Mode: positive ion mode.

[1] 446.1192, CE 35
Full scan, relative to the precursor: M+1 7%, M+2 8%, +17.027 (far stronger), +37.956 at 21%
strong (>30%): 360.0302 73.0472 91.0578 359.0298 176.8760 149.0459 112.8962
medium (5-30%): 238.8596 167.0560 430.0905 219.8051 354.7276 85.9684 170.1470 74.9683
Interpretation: Reads as siloxane background ion. tR 16.6 min.

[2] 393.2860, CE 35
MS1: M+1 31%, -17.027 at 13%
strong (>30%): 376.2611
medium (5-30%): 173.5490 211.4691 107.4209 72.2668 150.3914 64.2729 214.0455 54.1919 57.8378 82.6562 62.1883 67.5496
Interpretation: The ion is C21H37N4O3+. A better scan would help confirm this. tR 16.7 min.
Fragment ions: 376.2611 C21H34N3O3+ (NH3 lost)

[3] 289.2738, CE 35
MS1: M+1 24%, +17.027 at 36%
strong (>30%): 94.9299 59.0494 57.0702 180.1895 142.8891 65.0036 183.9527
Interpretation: Ion formula probably C17H37O3+. A better scan would help confirm this. Some main peaks are unassigned, so the spectrum may be mixed. tR 16.8 min.

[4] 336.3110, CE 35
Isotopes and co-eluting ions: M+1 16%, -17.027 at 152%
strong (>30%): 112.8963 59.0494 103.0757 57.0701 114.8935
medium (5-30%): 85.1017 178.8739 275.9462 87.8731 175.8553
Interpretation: Ion formula probably C18H42NO4+. Some main peaks are unassigned, so the spectrum may be mixed. tR 16.8 min.

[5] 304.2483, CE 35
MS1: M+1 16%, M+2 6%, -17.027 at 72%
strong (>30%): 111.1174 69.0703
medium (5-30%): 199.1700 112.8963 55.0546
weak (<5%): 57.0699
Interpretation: Likely 2,2,4-Trimethyl-1,3-pentadienol diisobutyrate, CC(C)C(=O)OCC(C)(C)C(OC(=O)C(C)C)C(C)C (C16H30O4, [M+NH4]+). Class: Carboxylic acids and derivatives. tR 17.0 min.
Ranked candidates for C16H30O4 [M+NH4]+: 2,2,4-Trimethyl-1,3-pentadienol diisobutyrate, CC(C)C(=O)OCC(C)(C)C(OC(=O)C(C)C)C(C)C, p=90%; other, p=10%
Fragment ions: 199.1700 C12H23O2+ (C4H11NO2 lost); 111.1174 C8H15+ (C8H19NO4 lost); 69.0703 C5H9+; 57.0699 C4H9+; 55.0546 C4H7+

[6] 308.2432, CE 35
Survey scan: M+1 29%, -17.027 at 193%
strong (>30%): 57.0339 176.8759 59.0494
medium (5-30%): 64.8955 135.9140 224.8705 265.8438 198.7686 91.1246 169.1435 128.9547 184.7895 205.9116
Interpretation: Ion formula probably C15H34NO5+. Another ion of the same compound would help confirm this. Some main peaks are unassigned, so the spectrum may be mixed. tR 17.1 min.

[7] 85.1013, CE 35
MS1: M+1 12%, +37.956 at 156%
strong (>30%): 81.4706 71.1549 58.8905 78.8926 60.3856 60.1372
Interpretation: The ion is C6H13+. May be an in-source fragment. Some main peaks are unassigned, so the spectrum may be mixed. tR 17.2 min.

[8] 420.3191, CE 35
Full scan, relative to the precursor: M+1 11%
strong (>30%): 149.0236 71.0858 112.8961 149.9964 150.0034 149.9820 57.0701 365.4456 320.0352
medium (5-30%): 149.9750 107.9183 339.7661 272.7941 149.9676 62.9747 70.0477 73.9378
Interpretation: The ion is C26H43O4+. The selected precursor is its M+1 isotope peak. tR 17.3 min.

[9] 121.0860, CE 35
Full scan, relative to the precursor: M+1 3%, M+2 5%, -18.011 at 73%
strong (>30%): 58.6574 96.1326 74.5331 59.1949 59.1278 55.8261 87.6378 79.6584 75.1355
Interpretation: Ion formula probably C5H13O3+. A better scan would help confirm this. Some main peaks are unassigned, so the spectrum may be mixed. tR 17.3 min.

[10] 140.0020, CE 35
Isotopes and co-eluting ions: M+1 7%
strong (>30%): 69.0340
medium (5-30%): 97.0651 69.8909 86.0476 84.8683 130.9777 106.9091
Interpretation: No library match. No confident formula. tR 17.4 min.

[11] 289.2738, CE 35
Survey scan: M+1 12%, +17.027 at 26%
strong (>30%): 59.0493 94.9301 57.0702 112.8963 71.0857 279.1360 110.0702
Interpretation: Ion C17H37O3+, likely [M+H]+ of C17H36O3; structure open. Some main peaks are unassigned, so the spectrum may be mixed. tR 17.4 min.

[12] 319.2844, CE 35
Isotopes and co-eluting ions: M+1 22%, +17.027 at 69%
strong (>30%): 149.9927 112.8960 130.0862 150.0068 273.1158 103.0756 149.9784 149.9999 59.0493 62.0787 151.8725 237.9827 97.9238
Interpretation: Ion formula probably C18H39O4+. Another ion of the same compound would help confirm this. Some main peaks are unassigned, so the spectrum may be mixed. tR 17.5 min.

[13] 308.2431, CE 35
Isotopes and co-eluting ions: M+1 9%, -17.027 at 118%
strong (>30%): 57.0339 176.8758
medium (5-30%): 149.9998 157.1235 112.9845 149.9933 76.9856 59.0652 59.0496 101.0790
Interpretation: Ion formula probably C15H34NO5+. Another ion of the same compound would help confirm this. tR 17.6 min.

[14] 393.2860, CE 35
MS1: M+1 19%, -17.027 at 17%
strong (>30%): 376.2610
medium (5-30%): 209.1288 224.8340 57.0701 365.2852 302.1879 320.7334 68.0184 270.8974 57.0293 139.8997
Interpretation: Ion formula probably C21H37N4O3+. tR 17.6 min.
Fragment ions: 376.2610 C21H34N3O3+ (NH3 lost); 209.1288 C11H17N2O2+ (C10H20N2O lost); 57.0701 C4H9+

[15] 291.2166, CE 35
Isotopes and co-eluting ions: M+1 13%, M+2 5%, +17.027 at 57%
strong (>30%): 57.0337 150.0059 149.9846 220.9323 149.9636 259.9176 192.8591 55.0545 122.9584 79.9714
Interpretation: Ion formula probably C15H31O5+. Some main peaks are unassigned, so the spectrum may be mixed. tR 17.7 min.

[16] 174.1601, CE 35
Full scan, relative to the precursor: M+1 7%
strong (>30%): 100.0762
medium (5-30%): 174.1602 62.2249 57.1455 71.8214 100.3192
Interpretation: Ion C8H20N3O+, likely [M+H]+ of C8H19N3O; structure open. A better scan would help confirm this. tR 17.7 min.
Ranked candidates for C8H19N3O [M+H]+: N-[3-(3-aminopropylamino)propyl]acetamide, CC(=O)NCCCNCCCN, p=7%; 5-(3-aminopropylamino)pentanamide, NCCCNCCCCC(N)=O, p=3%; other, p=90%
Fragment ions: 174.1602 C8H20N3O+ (precursor); 100.0762 C5H10NO+ (C3H10N2 lost)

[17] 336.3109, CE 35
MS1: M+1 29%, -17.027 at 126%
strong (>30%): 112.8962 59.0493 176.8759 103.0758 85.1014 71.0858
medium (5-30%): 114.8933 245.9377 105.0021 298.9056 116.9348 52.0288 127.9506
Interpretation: Ion formula probably C18H42NO4+. Some main peaks are unassigned, so the spectrum may be mixed. tR 17.7 min.

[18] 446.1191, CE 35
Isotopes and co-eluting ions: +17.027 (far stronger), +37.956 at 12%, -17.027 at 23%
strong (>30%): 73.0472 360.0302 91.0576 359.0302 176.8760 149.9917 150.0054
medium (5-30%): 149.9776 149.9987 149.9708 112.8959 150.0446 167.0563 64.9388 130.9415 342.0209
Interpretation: Reads as siloxane background ion. tR 17.9 min.

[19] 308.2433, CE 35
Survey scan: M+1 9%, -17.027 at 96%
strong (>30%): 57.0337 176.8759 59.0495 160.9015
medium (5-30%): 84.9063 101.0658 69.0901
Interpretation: Ion formula probably C15H34NO5+. Another ion of the same compound would help confirm this. Some main peaks are unassigned, so the spectrum may be mixed. tR 18.0 min.

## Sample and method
Organism or sample type: Vibrio cholerae
Acquired on: Thermo Fusion Orbitrap
Sample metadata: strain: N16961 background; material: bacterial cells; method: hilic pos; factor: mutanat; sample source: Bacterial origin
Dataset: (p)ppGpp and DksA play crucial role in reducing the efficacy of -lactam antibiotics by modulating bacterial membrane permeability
